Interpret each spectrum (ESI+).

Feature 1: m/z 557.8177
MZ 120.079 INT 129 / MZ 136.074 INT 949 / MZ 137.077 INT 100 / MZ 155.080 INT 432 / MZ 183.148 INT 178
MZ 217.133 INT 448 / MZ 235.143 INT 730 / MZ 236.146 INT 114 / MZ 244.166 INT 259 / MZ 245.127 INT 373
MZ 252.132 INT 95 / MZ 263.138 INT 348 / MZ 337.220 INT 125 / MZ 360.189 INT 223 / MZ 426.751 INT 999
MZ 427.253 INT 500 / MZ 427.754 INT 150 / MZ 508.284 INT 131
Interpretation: Low-mass fragments fit 120.079 C8H10N+. Formula: undetermined. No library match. Eluted at 155 s.

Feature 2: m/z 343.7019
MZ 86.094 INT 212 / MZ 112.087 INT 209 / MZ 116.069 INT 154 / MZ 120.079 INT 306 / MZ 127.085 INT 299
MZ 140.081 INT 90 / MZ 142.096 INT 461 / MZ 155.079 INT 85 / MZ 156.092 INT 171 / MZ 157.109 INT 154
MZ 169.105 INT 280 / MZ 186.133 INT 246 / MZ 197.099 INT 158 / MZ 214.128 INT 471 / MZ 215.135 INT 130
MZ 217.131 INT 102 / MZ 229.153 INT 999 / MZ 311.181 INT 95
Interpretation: Low-mass fragments fit 120.079 C8H10N+, 116.069 C5H10NO2+. Commonly read as 120.079 (phenylalanine immonium), though other structures fit. Formula: undetermined. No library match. Eluted at 154 s.

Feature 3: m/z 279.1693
MZ 86.095 INT 560 (C5H12N+) / MZ 87.100 INT 38 / MZ 103.053 INT 27 / MZ 120.079 INT 999 (C8H10N+) / MZ 121.082 INT 67
MZ 129.099 INT 27 / MZ 132.101 INT 50 (C6H14NO2+) / MZ 166.086 INT 99 (C9H12NO2+) / MZ 167.085 INT 13 / MZ 228.173 INT 12
MZ 229.154 INT 44 (C11H21N2O3+ loss of C4H2) / MZ 233.165 INT 15 / MZ 279.169 INT 114 (C15H23N2O3+ (precursor))
Interpretation: [M+H]+ of C15H22N2O3; a weak lead is H-Phe-Leu-OH, CC(C)CC(NC(=O)C(N)Cc1ccccc1)C(=O)O or something close to it. Confidence 0.55. Eluted at 146 s.

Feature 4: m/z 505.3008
MZ 86.095 INT 43 (C5H12N+) / MZ 136.074 INT 119 (C8H10NO+) / MZ 183.148 INT 11 / MZ 229.153 INT 999 (C11H21N2O3+) / MZ 230.112 INT 20
MZ 230.156 INT 119 / MZ 231.160 INT 11 / MZ 249.159 INT 100 / MZ 250.161 INT 11 / MZ 277.155 INT 40 (C20H21O+)
Interpretation: [M+H]+ of C26H40N4O6; a weak lead is CCC(C)C(NC(=O)C1CCCN1C(=O)C(NC(=O)C(N)Cc1ccc(O)cc1)C(C)CC)C(=O)O or something close to it. Likely class: Polypeptides. Confidence 0.53. Eluted at 156 s.
Candidates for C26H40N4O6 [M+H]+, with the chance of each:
- CCC(C)C(NC(=O)C1CCCN1C(=O)C(NC(=O)C(N)Cc1ccc(O)cc1)C(C)CC)C(=O)O: 0.38
- CCC(C)C(NC(=O)C1CCCN1C(=O)C(CC(C)C)NC(=O)C(N)Cc1ccc(O)cc1)C(=O)O (in silico): 0.03
- CCC(C)C(NC(=O)C(N)Cc1ccc(O)cc1)C(=O)N1CCCC1C(=O)NC(CC(C)C)C(=O)O (in silico): 0.03
- none of these: 0.56

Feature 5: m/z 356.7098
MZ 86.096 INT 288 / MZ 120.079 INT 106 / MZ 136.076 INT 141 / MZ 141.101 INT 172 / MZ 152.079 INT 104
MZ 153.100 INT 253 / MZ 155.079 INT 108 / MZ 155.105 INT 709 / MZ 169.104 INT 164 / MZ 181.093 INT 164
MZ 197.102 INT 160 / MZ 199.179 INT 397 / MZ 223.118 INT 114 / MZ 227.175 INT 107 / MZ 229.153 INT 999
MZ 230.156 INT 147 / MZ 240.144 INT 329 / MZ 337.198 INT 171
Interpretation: Low-mass fragments fit 120.079 C8H10N+, 86.096 C5H12N+. Commonly read as 86.096 (leucine or isoleucine immonium), though other structures fit. Formula: undetermined. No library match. Eluted at 157 s.

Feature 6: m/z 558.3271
MZ 120.081 INT 10 / MZ 136.074 INT 36 / MZ 155.079 INT 13 / MZ 171.148 INT 20 / MZ 199.143 INT 29
MZ 217.134 INT 26 / MZ 235.143 INT 39 / MZ 245.129 INT 19 / MZ 263.138 INT 193 (C14H19N2O3+) / MZ 264.142 INT 31
MZ 296.196 INT 20 / MZ 360.191 INT 999 (C19H26N3O4+) / MZ 361.194 INT 214 / MZ 362.196 INT 23 / MZ 426.751 INT 44
MZ 427.253 INT 21
Interpretation: Likely CC(C)C(N)C(=O)NC(C(=O)N1CCCC1C(=O)N1CCCC1C(=O)NC(Cc1ccccc1)C(=O)O)C(C)C or a close isomer (C29H43N5O6, [M+H]+). Confidence 0.77. Eluted at 157 s.
Candidates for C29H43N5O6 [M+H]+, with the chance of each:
- CC(C)C(N)C(=O)NC(C(=O)N1CCCC1C(=O)N1CCCC1C(=O)NC(Cc1ccccc1)C(=O)O)C(C)C: 0.77
- none of these: 0.23

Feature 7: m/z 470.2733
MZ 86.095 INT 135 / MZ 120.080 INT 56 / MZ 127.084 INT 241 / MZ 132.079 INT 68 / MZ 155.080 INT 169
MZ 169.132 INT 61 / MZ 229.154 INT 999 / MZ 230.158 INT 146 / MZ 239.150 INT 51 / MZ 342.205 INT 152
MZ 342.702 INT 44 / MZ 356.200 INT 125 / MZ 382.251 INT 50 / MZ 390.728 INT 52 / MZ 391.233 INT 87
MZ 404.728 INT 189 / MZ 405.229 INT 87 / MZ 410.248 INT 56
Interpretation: Low-mass fragments fit 120.080 C8H10N+, 86.095 C5H12N+. Formula: undetermined. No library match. Eluted at 157 s.

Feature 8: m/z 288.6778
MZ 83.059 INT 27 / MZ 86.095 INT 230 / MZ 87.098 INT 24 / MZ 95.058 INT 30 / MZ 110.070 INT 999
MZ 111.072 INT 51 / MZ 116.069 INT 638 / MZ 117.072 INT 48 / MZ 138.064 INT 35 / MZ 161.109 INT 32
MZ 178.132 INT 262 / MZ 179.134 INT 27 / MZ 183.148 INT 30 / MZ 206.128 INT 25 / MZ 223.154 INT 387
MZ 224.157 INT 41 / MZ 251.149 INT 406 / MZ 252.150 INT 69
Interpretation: Low-mass fragments fit 86.095 C5H12N+. Commonly read as 86.095 (leucine or isoleucine immonium), though other structures fit. Formula: undetermined. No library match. Eluted at 148 s.

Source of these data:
MS platform: maXis
Run type: blank
Method: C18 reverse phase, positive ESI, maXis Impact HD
Title: HMP cultures full set
Tags: bacteria, cultures, gut
Repository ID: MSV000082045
